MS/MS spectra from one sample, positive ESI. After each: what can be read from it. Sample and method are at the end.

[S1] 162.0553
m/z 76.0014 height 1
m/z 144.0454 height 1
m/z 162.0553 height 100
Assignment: Best ion formula, uncertain: C9H8NO2+. May be an in-source fragment. Confidence 0.63. It comes off at 177 s. CE 30.
Assigned peaks: 162.0553 = C9H8NO2+ (precursor) | 144.0454 = C9H6NO+ (loss of H2O)

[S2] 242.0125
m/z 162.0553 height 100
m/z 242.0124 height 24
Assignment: Best ion formula, uncertain: C9H8NO5S+. A better scan would help confirm this. Confidence 0.79. It comes off at 181 s. CE 30.
Assigned peaks: 242.0124 = C9H8NO5S+ (precursor) | 162.0553 = C9H8NO2+ (loss of SO3)

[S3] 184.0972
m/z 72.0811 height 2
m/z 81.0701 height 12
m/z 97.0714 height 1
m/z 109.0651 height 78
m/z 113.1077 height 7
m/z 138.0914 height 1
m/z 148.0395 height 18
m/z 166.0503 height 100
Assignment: Best ion formula, uncertain: C9H14NO3+. The spectrum may be mixed. It comes off at 185 s. CE 30.

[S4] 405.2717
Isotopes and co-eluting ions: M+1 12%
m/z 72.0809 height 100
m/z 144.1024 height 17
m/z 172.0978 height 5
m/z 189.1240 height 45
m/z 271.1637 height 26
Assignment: Formula candidates: C18H37N4O6+ (74% of fragment height). The first would be C18H36N4O6 as [M+H]+. Under C18H37N4O6+: main product ions: 189.1240 C8H17N2O3+, 172.0978 C8H14NO3+, 144.1024 C7H14NO2+, 72.0809 C4H10N+. It comes off at 247 s. CE 30.

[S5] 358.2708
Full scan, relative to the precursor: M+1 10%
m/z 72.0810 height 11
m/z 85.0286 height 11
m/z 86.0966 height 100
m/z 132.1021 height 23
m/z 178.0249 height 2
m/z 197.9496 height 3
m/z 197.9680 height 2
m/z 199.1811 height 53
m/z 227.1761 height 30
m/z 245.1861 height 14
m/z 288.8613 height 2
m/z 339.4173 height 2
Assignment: Likely formula C18H35N3O4 ([M+H]+, ion C18H36N3O4+). Confidence 0.97. It comes off at 248 s. CE 30.
Possible structures for C18H35N3O4 [M+H]+ (probability): 0.15 Leu-leu-leu, CC(C)CC(N)C(=O)NC(CC(C)C)C(=O)NC(CC(C)C)C(=O)O | 0.04 Ile-Ile-Ile, CCC(C)C(N)C(=O)NC(C(=O)NC(C(=O)O)C(C)CC)C(C)CC | 0.81 other
Assigned peaks: 245.1861 = C12H25N2O3+ (loss of C6H11NO) | 227.1761 = C12H23N2O2+ (loss of C6H13NO2) | 199.1811 = C11H23N2O+ (loss of C7H13NO3) | 132.1021 = C6H14NO2+ | 86.0966 = C5H12N+ | 85.0286 = C4H5O2+ | 72.0810 = C4H10N+

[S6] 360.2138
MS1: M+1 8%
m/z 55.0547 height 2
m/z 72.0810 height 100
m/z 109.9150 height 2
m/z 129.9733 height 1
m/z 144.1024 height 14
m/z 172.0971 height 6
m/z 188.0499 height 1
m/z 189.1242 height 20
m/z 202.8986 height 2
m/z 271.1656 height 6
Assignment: Best ion formula, uncertain: C16H30N3O6+. Confidence 0.78. It comes off at 248 s. CE 30.
Assigned peaks: 271.1656 = C13H23N2O4+ (loss of C3H7NO2) | 189.1242 = C8H17N2O3+ (loss of C8H13NO3) | 172.0971 = C8H14NO3+ (loss of C8H16N2O3) | 144.1024 = C7H14NO2+ | 72.0810 = C4H10N+

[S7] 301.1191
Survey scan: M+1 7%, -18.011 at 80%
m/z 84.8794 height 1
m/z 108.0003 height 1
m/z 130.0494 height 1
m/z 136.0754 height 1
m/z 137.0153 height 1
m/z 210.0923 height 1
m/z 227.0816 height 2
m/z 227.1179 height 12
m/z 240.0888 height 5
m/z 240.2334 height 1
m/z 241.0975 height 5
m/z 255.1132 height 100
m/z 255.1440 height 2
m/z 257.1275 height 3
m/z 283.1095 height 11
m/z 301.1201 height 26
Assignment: Likely formula C16H16N2O4 ([M+H]+, ion C16H17N2O4+). Confidence 0.85. It comes off at 253 s. CE 30.
Possible structures for C16H16N2O4 [M+H]+ (probability): 0.05 C=CC1=C(C)C(=CC2=C(C)C(=CCC(=O)O)C(=O)N2)NC1=O (in silico) | 0.05 C=CC1=C(C)C(=O)NC1=CC1=C(C)C(=CCC(=O)O)C(=O)N1 (in silico) | 0.90 other
Assigned peaks: 301.1201 = C16H17N2O4+ (precursor) | 255.1132 = C15H15N2O2+ (loss of CH2O2) | 241.0975 = C14H13N2O2+ (loss of C2H4O2) | 227.1179 = C14H15N2O+ (loss of C2H2O3)

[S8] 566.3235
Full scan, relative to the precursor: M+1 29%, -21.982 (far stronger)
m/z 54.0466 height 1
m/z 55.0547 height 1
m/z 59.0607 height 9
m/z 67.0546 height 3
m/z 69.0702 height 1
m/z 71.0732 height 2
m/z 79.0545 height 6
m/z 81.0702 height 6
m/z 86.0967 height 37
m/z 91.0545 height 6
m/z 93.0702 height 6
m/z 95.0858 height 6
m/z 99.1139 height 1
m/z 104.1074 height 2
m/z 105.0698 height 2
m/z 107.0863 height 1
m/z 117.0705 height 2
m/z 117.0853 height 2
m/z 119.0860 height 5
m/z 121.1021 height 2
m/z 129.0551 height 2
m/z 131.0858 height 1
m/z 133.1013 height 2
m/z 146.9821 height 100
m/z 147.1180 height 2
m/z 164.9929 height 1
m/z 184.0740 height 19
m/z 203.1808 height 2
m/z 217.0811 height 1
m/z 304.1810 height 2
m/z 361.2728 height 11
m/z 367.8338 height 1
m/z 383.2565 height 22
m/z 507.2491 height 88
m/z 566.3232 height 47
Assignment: Likely formula C28H50NO7P ([M+Na]+, ion C28H50NNaO7P+). Likely class: Glycerophospholipids. Confidence 0.96. It comes off at 327 s. CE 30.
Assigned peaks: 566.3232 = C28H50NNaO7P+ (precursor) | 507.2491 = C25H41NaO7P+ (loss of C3H9N) | 361.2728 = C21H38NaO3+ | 146.9821 = C2H5NaO4P+ | 119.0860 = C9H11+ | 95.0858 = C7H11+ | 93.0702 = C7H9+ | 91.0545 = C7H7+ | 86.0967 = C5H12N+ | 81.0702 = C6H9+ | 79.0545 = C6H7+

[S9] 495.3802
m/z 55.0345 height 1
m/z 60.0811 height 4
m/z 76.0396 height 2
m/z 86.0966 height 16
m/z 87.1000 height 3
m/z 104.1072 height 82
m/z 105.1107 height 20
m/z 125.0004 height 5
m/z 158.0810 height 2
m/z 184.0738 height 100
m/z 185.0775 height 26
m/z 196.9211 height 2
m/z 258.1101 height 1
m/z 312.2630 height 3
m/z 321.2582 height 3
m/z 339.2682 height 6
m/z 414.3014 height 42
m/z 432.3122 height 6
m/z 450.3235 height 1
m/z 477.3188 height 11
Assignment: By mass alone: 104.1072 C5H14NO+, 86.0966 C5H12N+. The spectrum may be mixed. It comes off at 341 s. CE 30.

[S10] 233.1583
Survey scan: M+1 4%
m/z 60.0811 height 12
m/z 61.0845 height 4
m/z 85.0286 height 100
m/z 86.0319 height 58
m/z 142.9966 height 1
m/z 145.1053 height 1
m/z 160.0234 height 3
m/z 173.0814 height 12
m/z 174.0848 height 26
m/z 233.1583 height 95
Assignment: Composition C11H22NO4+; not identified further. Likely class: Fatty Acyls. What was isolated is the M+1 isotope of that ion. Confidence 0.98. It comes off at 351 s. CE 30.

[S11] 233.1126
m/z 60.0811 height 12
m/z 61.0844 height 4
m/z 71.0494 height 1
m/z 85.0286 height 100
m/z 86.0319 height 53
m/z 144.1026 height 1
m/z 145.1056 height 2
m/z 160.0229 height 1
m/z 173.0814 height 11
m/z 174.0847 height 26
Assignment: By mass alone: 173.0814 C8H13O4+, 85.0286 C4H5O2+, 60.0811 C3H10N+. The spectrum may be mixed. It comes off at 352 s. CE 30.

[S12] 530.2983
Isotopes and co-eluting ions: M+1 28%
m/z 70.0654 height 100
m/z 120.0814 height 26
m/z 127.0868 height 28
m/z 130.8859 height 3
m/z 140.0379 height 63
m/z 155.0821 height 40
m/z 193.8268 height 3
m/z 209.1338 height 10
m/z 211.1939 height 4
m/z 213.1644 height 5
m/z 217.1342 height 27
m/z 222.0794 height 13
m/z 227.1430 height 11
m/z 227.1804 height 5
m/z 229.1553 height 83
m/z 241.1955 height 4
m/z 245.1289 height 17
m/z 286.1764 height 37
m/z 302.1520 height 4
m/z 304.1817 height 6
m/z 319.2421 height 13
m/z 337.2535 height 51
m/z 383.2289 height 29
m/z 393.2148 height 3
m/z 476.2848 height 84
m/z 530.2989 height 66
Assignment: Tentatively CCC(C)C(NC(=O)C1CCCN1C(=O)CNC(=O)C1CCCN1C(=O)C(N)Cc1ccccc1)C(=O)O or a related isomer (C27H39N5O6, [M+H]+). Likely class: Polypeptides. A better scan would help confirm this. Confidence 0.52. It comes off at 368 s. CE 30.
Possible structures for C27H39N5O6 [M+H]+ (probability): 0.36 CCC(C)C(NC(=O)C1CCCN1C(=O)CNC(=O)C1CCCN1C(=O)C(N)Cc1ccccc1)C(=O)O | 0.04 CC(C)CC(NC(=O)C1CCCN1C(=O)CNC(=O)C1CCCN1C(=O)C(N)Cc1ccccc1)C(=O)O (in silico) | 0.60 other
Assigned peaks: 530.2989 = C27H40N5O6+ (precursor) | 383.2289 = C18H31N4O5+ (loss of C9H9NO) | 337.2535 = C24H33O+ (loss of C3H7N5O5) | 319.2421 = C24H31+ | 304.1817 = C20H22N3+ | 286.1764 = C13H24N3O4+ | 245.1289 = C14H17N2O2+ | 229.1553 = C11H21N2O3+ | 227.1804 = C17H23+ | 227.1430 = C16H19O+ | 222.0794 = C14H10N2O+• | 217.1342 = C13H17N2O+ | 213.1644 = C16H21+ | 209.1338 = C16H17+ | 155.0821 = C7H11N2O2+ | 127.0868 = C6H11N2O+ | 120.0814 = C8H10N+ | 70.0654 = C4H8N+

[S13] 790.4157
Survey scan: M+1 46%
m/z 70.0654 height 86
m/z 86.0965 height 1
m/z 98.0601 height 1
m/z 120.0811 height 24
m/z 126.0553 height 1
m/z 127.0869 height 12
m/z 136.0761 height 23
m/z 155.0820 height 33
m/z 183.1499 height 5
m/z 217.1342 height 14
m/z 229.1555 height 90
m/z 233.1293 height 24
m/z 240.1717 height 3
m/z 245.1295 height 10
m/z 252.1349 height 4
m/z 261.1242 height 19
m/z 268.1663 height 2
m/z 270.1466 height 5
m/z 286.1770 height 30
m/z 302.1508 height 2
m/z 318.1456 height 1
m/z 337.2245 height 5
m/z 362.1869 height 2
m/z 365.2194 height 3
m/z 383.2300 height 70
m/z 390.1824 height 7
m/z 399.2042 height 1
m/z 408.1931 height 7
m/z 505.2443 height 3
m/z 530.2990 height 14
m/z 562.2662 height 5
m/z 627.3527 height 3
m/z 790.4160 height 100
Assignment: [M+H]+ of C41H55N7O9; probably CCC(C)C(NC(=O)C1CCCN1C(=O)CNC(=O)C1CCCN1C(=O)C(Cc1ccccc1)NC(=O)C1CCCN1C(=O)C(N)Cc1ccc(O)cc1)C(=O)O or a near isomer. Confidence 0.72. It comes off at 385 s. CE 30.
Possible structures for C41H55N7O9 [M+H]+ (probability): 0.72 CCC(C)C(NC(=O)C1CCCN1C(=O)CNC(=O)C1CCCN1C(=O)C(Cc1ccccc1)NC(=O)C1CCCN1C(=O)C(N)Cc1ccc(O)cc1)C(=O)O | 0.28 other
Assigned peaks: 790.4160 = C41H56N7O9+ (precursor) | 562.2662 = C30H36N5O6+ | 530.2990 = C27H40N5O6+ | 390.1824 = C23H24N3O3+ | 383.2300 = C18H31N4O5+ | 337.2245 = C17H29N4O3+ | 286.1770 = C13H24N3O4+ | 270.1466 = C13H16N7+ | 261.1242 = C14H17N2O3+ | 252.1349 = C12H18N3O3+ | 245.1295 = C14H17N2O2+ | 233.1293 = C13H17N2O2+ | 229.1555 = C11H21N2O3+ | 217.1342 = C13H17N2O+ | 183.1499 = C10H19N2O+ | 155.0820 = C7H11N2O2+ | 136.0761 = C8H10NO+ | 127.0869 = C6H11N2O+ | 120.0811 = C8H10N+ | 70.0654 = C4H8N+

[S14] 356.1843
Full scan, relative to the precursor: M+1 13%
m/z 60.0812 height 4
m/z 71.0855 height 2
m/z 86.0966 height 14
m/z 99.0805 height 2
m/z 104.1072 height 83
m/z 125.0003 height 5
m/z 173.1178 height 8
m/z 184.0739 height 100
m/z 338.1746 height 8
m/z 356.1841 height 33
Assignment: Probably LPC 6:0, C14H30NO7P, as [M+H]+. Confidence 0.74. It comes off at 386 s. CE 30.
Assigned peaks: 356.1841 = C14H31NO7P+ (precursor) | 184.0739 = C5H15NO4P+ (loss of C9H16O3) | 173.1178 = C9H17O3+ (loss of C5H14NO4P) | 125.0003 = C2H6O4P+ | 104.1072 = C5H14NO+ | 86.0966 = C5H12N+

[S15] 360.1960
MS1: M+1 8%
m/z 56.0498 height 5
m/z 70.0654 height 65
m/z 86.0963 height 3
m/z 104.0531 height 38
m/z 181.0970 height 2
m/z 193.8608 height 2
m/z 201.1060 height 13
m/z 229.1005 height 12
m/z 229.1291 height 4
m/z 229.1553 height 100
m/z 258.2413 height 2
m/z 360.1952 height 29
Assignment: Likely formula C16H29N3O4S ([M+H]+, ion C16H30N3O4S+). Confidence 0.90. It comes off at 386 s. CE 30.
Possible structures for C16H29N3O4S [M+H]+ (probability): 0.20 Met-Pro-Leu, CSCCC(N)C(=O)N1CCCC1C(=O)NC(CC(C)C)C(=O)O | 0.17 Met-Pro-Ile, CCC(C)C(NC(=O)C1CCCN1C(=O)C(N)CCSC)C(=O)O | 0.63 other
Assigned peaks: 360.1952 = C16H30N3O4S+ (precursor) | 229.1553 = C11H21N2O3+ (loss of C5H9NOS) | 229.1005 = C10H17N2O2S+ (loss of C6H13NO2) | 201.1060 = C9H17N2OS+ (loss of C7H13NO3) | 104.0531 = C4H10NS+ | 70.0654 = C4H8N+ | 56.0498 = C3H6N+

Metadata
Source: Homo sapiens
MS platform: Thermo Q Exactive Plus Orbitrap
Time: time point 17
Material: jejunum lumen supernatant
Method: HILIC, positive mode
Sample: factor: Time point 17
Study: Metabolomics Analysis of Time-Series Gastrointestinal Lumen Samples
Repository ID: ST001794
